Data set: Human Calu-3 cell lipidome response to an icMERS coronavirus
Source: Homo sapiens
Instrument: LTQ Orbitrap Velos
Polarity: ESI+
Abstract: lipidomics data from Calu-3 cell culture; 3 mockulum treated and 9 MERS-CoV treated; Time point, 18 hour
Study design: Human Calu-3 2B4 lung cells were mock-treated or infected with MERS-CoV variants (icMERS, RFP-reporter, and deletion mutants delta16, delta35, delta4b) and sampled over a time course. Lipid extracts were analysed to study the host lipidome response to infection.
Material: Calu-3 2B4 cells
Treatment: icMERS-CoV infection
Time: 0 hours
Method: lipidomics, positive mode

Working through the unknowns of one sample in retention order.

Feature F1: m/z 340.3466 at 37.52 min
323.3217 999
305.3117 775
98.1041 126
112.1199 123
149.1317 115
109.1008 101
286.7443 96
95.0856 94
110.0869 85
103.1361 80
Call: Mass differences fit NH3 to 323.3217, H2O + NH3 to 305.3117. Low-mass fragments fit 109.1008 C8H13+, 95.0856 C7H11+.

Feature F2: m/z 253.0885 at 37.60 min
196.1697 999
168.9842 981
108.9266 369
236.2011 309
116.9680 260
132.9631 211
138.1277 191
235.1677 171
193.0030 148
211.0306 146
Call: Not annotated.

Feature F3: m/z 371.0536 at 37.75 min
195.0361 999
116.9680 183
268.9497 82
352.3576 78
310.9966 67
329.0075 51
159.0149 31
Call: Reads as metal adduct ion.

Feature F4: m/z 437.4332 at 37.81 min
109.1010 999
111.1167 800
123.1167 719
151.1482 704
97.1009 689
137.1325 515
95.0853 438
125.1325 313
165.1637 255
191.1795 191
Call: Ion C29H57O2+, likely [M+H]+ of C29H56O2; structure open.
Peak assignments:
95.0853 C7H11+
97.1009 C7H13+
109.1010 C8H13+
111.1167 C8H15+
123.1167 C9H15+
125.1325 C9H17+
137.1325 C10H17+
151.1482 C11H19+
165.1637 C12H21+
191.1795 C14H23+

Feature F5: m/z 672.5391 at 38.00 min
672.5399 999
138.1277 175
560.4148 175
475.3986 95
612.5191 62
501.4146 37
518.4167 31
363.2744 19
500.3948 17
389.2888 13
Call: Mass differences fit C2H4O2 to 612.5191. Ranked ion formulas (unconfirmed): C38H74NO8+ (97% of fragment height). If right, neutral C38H73NO8, [M+H]+. Assuming C38H74NO8+: assigned ions: 612.5191 C36H70NO6+, 560.4148 C30H58NO8+, 501.4146 C29H57O6+, 500.3948 C28H54NO6+, 475.3986 C27H55O6+, 389.2888 C21H41O6+, 363.2744 C19H39O6+, 138.1277 C9H16N+.

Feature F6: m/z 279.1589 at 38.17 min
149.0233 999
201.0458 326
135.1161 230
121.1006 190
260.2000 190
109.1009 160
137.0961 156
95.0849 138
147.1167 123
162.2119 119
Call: Ion C16H23O4+, likely [M+H]+ of C16H22O4; structure open. Likely class: Benzene and substituted derivatives.
Ranked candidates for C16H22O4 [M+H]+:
0.13 Dibutyl phthalate, CCCCOC(=O)c1ccccc1C(=O)OCCCC
0.04 Diisobutyl phthalate, CC(C)COC(=O)c1ccccc1C(=O)OCC(C)C
0.83 not listed
Peak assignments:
95.0849 C7H11+
109.1009 C8H13+
121.1006 C9H13+
135.1161 C10H15+
137.0961 C9H13O+
147.1167 C11H15+
149.0233 C8H5O3+

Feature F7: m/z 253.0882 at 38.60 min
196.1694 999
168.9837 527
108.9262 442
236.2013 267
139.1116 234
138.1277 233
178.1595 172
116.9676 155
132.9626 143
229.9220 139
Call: Unknown.

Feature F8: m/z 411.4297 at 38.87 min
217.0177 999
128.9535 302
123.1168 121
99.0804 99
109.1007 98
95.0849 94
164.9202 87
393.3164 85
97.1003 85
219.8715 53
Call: Low-mass fragments fit 123.1168 C9H15+, 109.1007 C8H13+, 99.0804 C6H11O+, 95.0849 C7H11+.

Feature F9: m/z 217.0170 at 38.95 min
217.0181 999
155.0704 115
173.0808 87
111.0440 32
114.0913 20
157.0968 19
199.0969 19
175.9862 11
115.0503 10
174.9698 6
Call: Low-mass fragments fit 111.0440 C6H7O2+.

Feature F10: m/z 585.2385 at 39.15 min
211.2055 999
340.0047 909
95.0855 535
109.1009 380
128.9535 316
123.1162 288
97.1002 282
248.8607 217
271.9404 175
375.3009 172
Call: Low-mass fragments fit 123.1162 C9H15+, 109.1009 C8H13+, 95.0855 C7H11+.

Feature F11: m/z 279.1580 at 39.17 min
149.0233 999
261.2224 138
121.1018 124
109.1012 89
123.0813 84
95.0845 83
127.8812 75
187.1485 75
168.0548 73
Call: Ion C16H23O4+, likely [M+H]+ of C16H22O4; structure open. Likely class: Benzene and substituted derivatives.
Ranked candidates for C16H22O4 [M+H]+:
0.30 Dibutyl phthalate, CCCCOC(=O)c1ccccc1C(=O)OCCCC
0.07 Diisobutyl phthalate, CC(C)COC(=O)c1ccccc1C(=O)OCC(C)C
0.05 MEHP, CCCCC(CC)COC(=O)c1ccccc1C(=O)O
0.58 not listed
Peak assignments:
109.1012 C8H13+
121.1018 C9H13+
123.0813 C8H11O+
149.0233 C8H5O3+
187.1485 C14H19+ loss of C2H4O4

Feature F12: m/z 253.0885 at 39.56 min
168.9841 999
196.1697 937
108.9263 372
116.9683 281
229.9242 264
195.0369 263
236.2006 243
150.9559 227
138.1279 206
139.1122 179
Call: Low-mass fragments fit 139.1122 C9H15O+.

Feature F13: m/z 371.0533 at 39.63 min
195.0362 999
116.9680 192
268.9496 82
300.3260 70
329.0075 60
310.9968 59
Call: Reads as metal adduct ion.

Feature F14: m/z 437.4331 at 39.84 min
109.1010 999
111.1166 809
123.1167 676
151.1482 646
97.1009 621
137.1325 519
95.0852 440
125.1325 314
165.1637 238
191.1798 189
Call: Ion C29H57O2+, likely [M+H]+ of C29H56O2; structure open.
Peak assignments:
95.0852 C7H11+
97.1009 C7H13+
109.1010 C8H13+
111.1166 C8H15+
123.1167 C9H15+
125.1325 C9H17+
137.1325 C10H17+
151.1482 C11H19+
165.1637 C12H21+
191.1798 C14H23+

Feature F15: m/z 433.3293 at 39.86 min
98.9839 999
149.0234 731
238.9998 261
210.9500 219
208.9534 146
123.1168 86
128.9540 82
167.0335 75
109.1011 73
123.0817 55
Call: Ion formula probably C27H45O4+.

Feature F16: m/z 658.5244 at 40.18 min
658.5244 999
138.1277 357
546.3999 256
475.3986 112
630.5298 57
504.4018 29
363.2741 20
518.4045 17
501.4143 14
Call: Mass differences fit CO to 630.5298. Low-mass fragments fit 138.1277 C9H16N+. Ranked ion formulas (unconfirmed): C37H72NO8+ (97% of fragment height).

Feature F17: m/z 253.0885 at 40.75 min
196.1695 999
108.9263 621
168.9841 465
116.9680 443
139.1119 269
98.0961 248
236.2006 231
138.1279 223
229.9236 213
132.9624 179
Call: Low-mass fragments fit 139.1119 C9H15O+.

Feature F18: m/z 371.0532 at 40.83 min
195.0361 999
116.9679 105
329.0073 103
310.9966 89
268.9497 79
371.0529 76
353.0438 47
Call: Reads as metal adduct ion. A better scan would help confirm this.

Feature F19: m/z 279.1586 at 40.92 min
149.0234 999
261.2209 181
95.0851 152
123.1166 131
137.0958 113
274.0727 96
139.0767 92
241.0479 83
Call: Ion C16H23O4+, likely [M+H]+ of C16H22O4; structure open. Likely class: Benzene and substituted derivatives.
Ranked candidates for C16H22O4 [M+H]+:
0.30 Dibutyl phthalate, CCCCOC(=O)c1ccccc1C(=O)OCCCC
0.07 Diisobutyl phthalate, CC(C)COC(=O)c1ccccc1C(=O)OCC(C)C
0.05 MEHP, CCCCC(CC)COC(=O)c1ccccc1C(=O)O
0.58 not listed
Peak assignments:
95.0851 C7H11+
123.1166 C9H15+
137.0958 C9H13O+
149.0234 C8H5O3+

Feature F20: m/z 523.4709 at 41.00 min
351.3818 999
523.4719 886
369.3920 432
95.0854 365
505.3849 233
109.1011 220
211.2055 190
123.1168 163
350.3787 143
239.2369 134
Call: Low-mass fragments fit 123.1168 C9H15+, 109.1011 C8H13+, 95.0854 C7H11+.

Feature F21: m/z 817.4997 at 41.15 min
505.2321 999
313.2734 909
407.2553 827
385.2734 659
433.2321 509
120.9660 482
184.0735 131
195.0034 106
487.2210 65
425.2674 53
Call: Ion formula probably C44H75NaO10P+.
Peak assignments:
184.0735 C9H12O4+•
195.0034 C3H9NaO6P+
313.2734 C19H37O3+
385.2734 C25H37O3+
433.2321 C19H39NaO7P+
487.2210 C25H37NaO6P+
505.2321 C25H39NaO7P+

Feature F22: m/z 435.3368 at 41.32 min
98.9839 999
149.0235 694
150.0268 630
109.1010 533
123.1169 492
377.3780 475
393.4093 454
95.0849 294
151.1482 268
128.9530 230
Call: Low-mass fragments fit 151.1482 C11H19+, 123.1169 C9H15+, 109.1010 C8H13+, 95.0849 C7H11+.

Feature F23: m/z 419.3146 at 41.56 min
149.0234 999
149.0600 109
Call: Ion C26H43O4+, likely [M+H]+ of C26H42O4; structure open. Likely class: Benzene and substituted derivatives.
Ranked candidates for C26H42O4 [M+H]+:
0.30 Diisononyl phthalate, CC(C)CCCCCCOC(=O)c1ccccc1C(=O)OCCCCCCC(C)C
0.04 Dinonyl phthalate, CCCCCCCCCOC(=O)c1ccccc1C(=O)OCCCCCCCCC
0.03 2-octadecoxycarbonylbenzoic acid, CCCCCCCCCCCCCCCCCCOC(=O)c1ccccc1C(=O)O
0.63 not listed
Peak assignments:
149.0234 C8H5O3+
149.0600 C9H9O2+

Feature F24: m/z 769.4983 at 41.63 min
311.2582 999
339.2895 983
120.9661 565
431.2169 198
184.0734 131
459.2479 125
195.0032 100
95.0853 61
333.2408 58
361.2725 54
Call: Ion formula probably C40H75NaO10P+.
Peak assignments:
95.0853 C7H11+
184.0734 C9H12O4+•
195.0032 C3H9NaO6P+
311.2582 C19H35O3+
339.2895 C21H39O3+
431.2169 C19H37NaO7P+
459.2479 C21H41NaO7P+

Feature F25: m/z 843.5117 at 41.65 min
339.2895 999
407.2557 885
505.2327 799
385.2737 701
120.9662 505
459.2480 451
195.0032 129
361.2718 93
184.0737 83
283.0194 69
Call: Ion formula probably C46H77NaO10P+.
Peak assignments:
195.0032 C3H9NaO6P+
283.0194 C6H13NaO9P+
339.2895 C21H39O3+
361.2718 C21H38NaO3+
385.2737 C25H37O3+
459.2480 C21H41NaO7P+

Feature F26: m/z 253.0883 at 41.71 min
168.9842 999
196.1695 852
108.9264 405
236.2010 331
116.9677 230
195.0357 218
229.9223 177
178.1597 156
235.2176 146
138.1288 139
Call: Not annotated.

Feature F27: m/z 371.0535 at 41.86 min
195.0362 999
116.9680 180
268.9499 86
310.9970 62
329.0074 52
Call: Reads as metal adduct ion.

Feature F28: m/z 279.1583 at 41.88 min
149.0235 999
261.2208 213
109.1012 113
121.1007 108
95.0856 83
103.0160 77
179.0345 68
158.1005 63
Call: Ion C16H23O4+, likely [M+H]+ of C16H22O4; structure open. Likely class: Benzene and substituted derivatives.
Ranked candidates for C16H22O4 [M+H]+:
0.30 Dibutyl phthalate, CCCCOC(=O)c1ccccc1C(=O)OCCCC
0.07 Diisobutyl phthalate, CC(C)COC(=O)c1ccccc1C(=O)OCC(C)C
0.05 MEHP, CCCCC(CC)COC(=O)c1ccccc1C(=O)O
0.58 not listed
Peak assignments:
95.0856 C7H11+
109.1012 C8H13+
121.1007 C9H13+
149.0235 C8H5O3+
179.0345 C9H7O4+

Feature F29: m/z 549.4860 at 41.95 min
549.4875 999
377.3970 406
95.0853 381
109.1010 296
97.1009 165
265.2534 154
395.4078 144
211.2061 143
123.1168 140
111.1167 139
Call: Ion formula C35H65O4+; adduct and structure open.
Peak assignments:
95.0853 C7H11+
97.1009 C7H13+
109.1010 C8H13+
111.1167 C8H15+
123.1168 C9H15+
211.2061 C14H27O+
265.2534 C18H33O+
549.4875 C35H65O4+ (precursor)

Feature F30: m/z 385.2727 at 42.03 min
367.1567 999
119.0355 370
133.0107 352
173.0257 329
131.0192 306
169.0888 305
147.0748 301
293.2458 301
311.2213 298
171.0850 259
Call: Ion formula C25H37O3+; adduct and structure open. A better scan would help confirm this. Some main peaks are unassigned, so the spectrum may be mixed.
